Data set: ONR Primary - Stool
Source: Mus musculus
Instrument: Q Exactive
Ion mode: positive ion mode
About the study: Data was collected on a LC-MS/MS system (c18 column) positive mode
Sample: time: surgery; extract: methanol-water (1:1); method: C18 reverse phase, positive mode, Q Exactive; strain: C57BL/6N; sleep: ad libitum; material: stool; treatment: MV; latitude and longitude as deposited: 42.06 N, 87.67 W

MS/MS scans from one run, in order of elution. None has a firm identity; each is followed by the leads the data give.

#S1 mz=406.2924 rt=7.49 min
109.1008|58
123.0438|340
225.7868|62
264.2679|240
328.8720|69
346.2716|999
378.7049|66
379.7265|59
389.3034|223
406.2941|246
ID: Composition C22H41NNaO4+; not identified further. A better scan would help confirm this. (p = 0.93)

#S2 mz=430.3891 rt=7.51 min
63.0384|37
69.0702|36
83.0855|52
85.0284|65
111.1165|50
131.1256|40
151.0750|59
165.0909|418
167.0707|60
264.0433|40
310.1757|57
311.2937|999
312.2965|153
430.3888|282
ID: Composition C25H52NO4+; not identified further. A better scan would help confirm this. (p = 0.96)

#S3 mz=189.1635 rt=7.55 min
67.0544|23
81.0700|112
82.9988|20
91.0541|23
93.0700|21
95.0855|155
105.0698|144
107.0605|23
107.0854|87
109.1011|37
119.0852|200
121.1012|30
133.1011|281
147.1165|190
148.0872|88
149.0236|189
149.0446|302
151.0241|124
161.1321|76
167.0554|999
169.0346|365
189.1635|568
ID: Composition C14H21+; not identified further. Much of the strong signal is not assigned to this ion.
